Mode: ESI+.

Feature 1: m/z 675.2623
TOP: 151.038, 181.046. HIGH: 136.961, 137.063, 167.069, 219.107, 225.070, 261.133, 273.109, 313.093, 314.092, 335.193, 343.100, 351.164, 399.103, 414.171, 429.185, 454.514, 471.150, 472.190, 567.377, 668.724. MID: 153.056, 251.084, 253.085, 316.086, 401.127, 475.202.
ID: Tentative composition C32H44NaO14+. It comes off at 218 s.
Peak formulas, by exact mass: 181.046 = C7H10NaO4+; 261.133 = C12H21O6+; 273.109 = C14H18NaO4+; 313.093 = C14H17O8+; 399.103 = C19H20NaO8+; 429.185 = C22H30NaO7+; 475.202 = C18H35O14+

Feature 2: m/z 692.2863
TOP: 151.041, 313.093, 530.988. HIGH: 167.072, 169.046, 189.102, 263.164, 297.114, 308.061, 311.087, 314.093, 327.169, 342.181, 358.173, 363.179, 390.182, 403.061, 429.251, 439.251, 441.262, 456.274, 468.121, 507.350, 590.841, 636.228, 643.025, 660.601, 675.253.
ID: Tentative composition C34H46NO14+. A better scan would help confirm this. It comes off at 218 s.
Peak formulas, by exact mass: 263.164 = C16H23O3+; 297.114 = C18H17O4+; 308.061 = C10H14NO10+; 313.093 = C14H17O8+; 358.173 = C13H28NO10+; 363.179 = C20H27O6+; 441.262 = C27H37O5+; 456.274 = C27H38NO5+; 636.228 = C30H38NO14+ (C4H8 lost)

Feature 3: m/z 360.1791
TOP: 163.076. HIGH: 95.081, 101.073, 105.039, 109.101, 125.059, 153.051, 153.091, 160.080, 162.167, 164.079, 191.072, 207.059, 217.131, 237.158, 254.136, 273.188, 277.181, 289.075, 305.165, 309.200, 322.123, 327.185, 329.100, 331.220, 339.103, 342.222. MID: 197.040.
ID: Fragments with one fitting formula: 109.101 C8H13+. No confident formula. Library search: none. It comes off at 220 s.

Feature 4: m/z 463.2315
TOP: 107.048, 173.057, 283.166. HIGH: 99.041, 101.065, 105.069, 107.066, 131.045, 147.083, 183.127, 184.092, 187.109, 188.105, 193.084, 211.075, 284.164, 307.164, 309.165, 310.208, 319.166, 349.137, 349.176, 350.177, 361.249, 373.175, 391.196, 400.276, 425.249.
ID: Tentative composition C25H35O8+. A better scan would help confirm this. Some main peaks are unassigned, so the spectrum may be mixed. It comes off at 222 s.

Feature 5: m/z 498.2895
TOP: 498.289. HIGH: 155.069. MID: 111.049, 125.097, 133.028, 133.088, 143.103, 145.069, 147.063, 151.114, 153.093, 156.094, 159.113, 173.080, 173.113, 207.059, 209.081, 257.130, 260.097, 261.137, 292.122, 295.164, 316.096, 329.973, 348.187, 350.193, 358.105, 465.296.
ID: Composition C22H44NO11+; not identified further. A better scan would help confirm this. It comes off at 222 s.

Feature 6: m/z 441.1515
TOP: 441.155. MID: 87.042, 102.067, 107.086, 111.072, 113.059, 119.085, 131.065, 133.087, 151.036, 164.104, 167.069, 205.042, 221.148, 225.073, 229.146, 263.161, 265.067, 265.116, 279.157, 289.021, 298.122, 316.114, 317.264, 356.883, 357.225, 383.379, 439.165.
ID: Tentative composition C22H26NaO8+. Another ion of the same compound would help confirm this. It comes off at 225 s.

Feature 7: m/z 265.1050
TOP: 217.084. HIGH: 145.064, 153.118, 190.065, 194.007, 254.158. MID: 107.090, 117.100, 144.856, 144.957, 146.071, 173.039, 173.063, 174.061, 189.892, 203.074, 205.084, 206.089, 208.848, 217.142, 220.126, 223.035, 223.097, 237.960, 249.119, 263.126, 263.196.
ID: Tentative composition C14H17O5+. A better scan would help confirm this. Some main peaks are unassigned, so the spectrum may be mixed. It comes off at 225 s.

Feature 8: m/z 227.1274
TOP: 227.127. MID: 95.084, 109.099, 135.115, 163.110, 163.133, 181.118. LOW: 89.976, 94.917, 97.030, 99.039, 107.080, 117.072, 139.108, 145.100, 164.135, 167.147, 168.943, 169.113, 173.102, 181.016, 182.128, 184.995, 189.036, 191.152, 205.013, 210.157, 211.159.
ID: Composition C12H19O4+; not identified further. It comes off at 227 s.

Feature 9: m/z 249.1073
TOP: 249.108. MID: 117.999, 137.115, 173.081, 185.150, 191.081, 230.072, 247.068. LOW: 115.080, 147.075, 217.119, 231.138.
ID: Tentative composition C12H18NaO4+. Another ion of the same compound would help confirm this. It comes off at 227 s.

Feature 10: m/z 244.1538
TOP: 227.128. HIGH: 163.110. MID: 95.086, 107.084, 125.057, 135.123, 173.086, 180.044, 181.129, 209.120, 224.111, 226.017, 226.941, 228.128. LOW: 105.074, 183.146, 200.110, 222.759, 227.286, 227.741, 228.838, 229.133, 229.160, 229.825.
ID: Tentative composition C12H22NO4+. It comes off at 228 s.

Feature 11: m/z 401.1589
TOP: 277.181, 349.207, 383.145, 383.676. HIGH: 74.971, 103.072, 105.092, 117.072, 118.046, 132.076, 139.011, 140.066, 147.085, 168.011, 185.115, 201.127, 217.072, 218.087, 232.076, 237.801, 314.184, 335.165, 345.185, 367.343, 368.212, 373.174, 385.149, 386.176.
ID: Tentative composition C22H25O7+. A better scan would help confirm this. Some main peaks are unassigned, so the spectrum may be mixed. It comes off at 228 s.

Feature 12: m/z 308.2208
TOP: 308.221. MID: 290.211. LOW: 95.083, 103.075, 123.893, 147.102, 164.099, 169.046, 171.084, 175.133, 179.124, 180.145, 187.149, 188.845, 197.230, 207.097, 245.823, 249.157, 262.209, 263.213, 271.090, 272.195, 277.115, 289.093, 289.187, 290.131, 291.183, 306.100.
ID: Composition C18H30NO3+; not identified further. A better scan would help confirm this. It comes off at 229 s.

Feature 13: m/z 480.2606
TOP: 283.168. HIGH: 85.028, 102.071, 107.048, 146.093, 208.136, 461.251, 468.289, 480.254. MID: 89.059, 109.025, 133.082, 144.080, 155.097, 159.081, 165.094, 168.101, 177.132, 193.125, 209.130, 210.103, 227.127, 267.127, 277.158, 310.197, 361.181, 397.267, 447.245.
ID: Tentative composition C25H38NO8+. This spectrum alone may not be enough to confirm it. It comes off at 229 s.

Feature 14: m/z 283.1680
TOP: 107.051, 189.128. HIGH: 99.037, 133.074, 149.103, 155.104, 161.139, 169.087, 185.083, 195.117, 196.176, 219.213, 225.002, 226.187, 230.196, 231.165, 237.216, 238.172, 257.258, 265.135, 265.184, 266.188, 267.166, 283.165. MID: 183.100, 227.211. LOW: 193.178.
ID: Tentative composition C19H23O2+. A better scan would help confirm this. Some main peaks are unassigned, so the spectrum may be mixed. It comes off at 229 s.

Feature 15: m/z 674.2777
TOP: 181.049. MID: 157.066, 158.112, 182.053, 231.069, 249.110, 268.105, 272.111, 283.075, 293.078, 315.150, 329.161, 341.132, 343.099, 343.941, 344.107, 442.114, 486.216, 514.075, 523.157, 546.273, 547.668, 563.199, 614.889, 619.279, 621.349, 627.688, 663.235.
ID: Tentative composition C34H44NO13+. A better scan would help confirm this. It comes off at 230 s.
Peak formulas, by exact mass: 181.049 = C9H9O4+; 249.110 = C14H17O4+; 272.111 = C12H18NO6+; 283.075 = C20H11O2+; 341.132 = C27H17+; 344.107 = C25H14NO+; 442.114 = C22H20NO9+; 546.273 = C29H40NO9+; 619.279 = C32H43O12+ (C2HNO lost)

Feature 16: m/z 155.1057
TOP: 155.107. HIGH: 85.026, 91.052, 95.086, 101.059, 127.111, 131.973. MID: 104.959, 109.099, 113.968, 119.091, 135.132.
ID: Composition C9H15O2+; not identified further. A better scan would help confirm this. It comes off at 233 s.

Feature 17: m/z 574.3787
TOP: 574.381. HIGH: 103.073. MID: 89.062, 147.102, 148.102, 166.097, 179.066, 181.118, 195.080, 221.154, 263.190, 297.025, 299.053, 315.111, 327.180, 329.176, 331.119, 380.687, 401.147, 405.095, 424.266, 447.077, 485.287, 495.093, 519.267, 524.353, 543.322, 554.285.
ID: Tentative composition C26H56NO12+. This spectrum alone may not be enough to confirm it. Some main peaks are unassigned, so the spectrum may be mixed. It comes off at 233 s.

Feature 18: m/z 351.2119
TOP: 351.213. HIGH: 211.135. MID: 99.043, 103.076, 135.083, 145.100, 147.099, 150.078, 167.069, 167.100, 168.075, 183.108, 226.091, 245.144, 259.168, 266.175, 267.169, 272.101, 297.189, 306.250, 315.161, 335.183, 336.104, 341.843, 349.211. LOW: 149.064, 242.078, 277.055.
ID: Tentative composition C18H32NaO5+. Another ion of the same compound would help confirm this. Some main peaks are unassigned, so the spectrum may be mixed. It comes off at 233 s.

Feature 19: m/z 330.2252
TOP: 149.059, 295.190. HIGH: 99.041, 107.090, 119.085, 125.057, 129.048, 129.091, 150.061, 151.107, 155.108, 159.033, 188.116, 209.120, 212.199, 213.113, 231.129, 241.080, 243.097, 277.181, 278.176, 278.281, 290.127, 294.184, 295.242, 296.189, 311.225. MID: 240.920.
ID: Tentative composition C17H32NO5+. A better scan would help confirm this. Some main peaks are unassigned, so the spectrum may be mixed. It comes off at 239 s.

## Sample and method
Species: Homo sapiens
Mass spectrometer: maXis
Study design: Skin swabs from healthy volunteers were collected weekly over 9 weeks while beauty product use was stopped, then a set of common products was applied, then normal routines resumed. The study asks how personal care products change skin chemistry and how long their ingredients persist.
Sample metadata: material: skin swab, Face; clinical group: healthy; time: week 8; method: C18 positive ESI, maXis Q-TOF; treatment: personal products resumed
Study: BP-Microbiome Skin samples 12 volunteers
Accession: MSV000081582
